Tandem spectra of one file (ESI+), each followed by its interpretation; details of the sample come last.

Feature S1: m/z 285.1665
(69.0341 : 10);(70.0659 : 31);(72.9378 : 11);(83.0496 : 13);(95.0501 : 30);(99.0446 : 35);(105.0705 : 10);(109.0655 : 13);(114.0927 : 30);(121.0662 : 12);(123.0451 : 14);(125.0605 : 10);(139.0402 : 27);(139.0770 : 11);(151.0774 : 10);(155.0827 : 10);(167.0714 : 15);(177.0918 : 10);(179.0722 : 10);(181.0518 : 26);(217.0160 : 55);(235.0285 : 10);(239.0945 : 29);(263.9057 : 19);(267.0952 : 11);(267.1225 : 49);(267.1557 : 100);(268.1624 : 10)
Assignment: Precursor loses H2O to 267.1557. Small ions: 114.0927 C6H12NO+, 105.0705 C8H9+, 70.0659 C4H8N+. Often a marker: 70.0659 (proline immonium); isomers are possible. Elutes at 61 s.

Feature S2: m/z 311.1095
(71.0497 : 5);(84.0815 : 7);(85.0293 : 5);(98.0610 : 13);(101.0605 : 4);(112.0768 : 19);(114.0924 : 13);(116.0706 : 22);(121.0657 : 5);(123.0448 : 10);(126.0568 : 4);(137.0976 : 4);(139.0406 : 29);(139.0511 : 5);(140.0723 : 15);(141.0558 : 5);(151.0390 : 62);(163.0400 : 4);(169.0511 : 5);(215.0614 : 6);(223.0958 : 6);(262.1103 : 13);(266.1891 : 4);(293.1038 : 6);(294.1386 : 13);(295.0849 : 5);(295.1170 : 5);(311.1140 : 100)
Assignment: Small ions: 140.0723 C7H10NO2+, 137.0976 C9H13O+, 116.0706 C5H10NO2+, 85.0293 C4H5O2+, 84.0815 C5H10N+. Elutes at 61 s.

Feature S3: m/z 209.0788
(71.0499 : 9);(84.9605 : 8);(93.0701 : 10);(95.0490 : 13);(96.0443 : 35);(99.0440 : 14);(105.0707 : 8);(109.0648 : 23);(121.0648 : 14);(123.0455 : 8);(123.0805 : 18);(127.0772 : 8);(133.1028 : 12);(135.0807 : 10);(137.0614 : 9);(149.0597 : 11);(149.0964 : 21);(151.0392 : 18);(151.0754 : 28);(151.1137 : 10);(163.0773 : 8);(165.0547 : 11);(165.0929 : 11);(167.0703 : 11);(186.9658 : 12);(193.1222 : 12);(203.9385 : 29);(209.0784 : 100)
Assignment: Tentative composition C9H14NaO4+. May be an in-source fragment. Elutes at 61 s.

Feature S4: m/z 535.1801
(51.8934 : 3);(73.0289 : 4) "C3H5O2+";(139.0405 : 17) "C7H7O3+";(175.0380 : 14);(233.7711 : 4);(273.1998 : 5);(344.0022 : 9);(403.9695 : 5);(511.5932 : 4);(535.1788 : 100) "C24H32NaO12+ (precursor)"
Assignment: Tentative composition C24H32NaO12+. This scan alone may not settle the call. Elutes at 61 s.

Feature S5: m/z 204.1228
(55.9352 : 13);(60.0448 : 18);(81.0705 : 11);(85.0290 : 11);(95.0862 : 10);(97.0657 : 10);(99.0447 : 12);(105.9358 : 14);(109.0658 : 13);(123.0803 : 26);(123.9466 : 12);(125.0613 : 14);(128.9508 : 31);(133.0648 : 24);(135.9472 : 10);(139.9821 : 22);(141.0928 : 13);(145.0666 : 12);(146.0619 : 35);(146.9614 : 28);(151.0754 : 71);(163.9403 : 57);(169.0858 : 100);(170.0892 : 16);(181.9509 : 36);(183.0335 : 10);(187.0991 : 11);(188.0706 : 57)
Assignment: C9H18NO4+; most likely C9H14O4 as [M+NH4]+. No structure assigned. Much of the strong signal is not assigned to this ion. Elutes at 62 s.

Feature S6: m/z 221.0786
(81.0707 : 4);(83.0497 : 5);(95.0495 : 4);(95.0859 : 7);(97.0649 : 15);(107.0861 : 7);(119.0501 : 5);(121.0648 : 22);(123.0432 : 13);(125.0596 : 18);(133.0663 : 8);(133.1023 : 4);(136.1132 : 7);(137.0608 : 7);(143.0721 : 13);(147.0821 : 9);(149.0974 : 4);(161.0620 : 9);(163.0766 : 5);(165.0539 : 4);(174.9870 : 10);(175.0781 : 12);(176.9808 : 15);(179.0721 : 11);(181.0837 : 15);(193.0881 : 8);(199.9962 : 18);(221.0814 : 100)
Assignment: Small ions: 107.0861 C8H11+, 95.0859 C7H11+, 81.0707 C6H9+. Elutes at 63 s.

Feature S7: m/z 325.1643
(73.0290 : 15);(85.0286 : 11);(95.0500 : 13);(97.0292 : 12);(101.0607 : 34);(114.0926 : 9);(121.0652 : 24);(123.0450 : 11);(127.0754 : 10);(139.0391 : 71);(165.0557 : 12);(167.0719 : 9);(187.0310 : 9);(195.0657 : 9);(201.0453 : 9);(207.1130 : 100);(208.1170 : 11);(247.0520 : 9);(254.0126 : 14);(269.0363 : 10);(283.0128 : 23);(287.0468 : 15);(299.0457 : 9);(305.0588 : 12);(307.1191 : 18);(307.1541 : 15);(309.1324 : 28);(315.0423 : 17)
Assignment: Precursor loses H2O to 307.1541. Small ions: 114.0926 C6H12NO+, 85.0286 C4H5O2+, 73.0290 C3H5O2+. Formula candidates: C18H21N4O2+ 0.09. Elutes at 63 s.

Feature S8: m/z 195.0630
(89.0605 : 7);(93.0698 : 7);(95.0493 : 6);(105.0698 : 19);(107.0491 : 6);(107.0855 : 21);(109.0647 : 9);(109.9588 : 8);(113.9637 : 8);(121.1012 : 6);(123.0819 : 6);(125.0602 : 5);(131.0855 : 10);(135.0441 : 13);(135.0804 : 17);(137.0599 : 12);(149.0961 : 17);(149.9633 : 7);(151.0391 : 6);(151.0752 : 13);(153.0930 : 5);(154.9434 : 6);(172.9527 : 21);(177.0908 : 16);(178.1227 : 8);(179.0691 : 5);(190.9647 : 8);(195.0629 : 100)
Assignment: Tentative composition C10H11O4+. This scan alone may not settle the call. Elutes at 64 s.

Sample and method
Species: Homo sapiens
Mass spectrometer: Q Exactive
Preparation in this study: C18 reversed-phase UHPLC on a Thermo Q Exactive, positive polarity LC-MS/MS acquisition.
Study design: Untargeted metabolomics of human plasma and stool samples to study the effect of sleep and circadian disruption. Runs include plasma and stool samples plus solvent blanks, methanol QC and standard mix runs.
Material: feces
Method: C18 RP-UHPLC, positive mode, Q Exactive
Title: ONR HumanStudy
Repository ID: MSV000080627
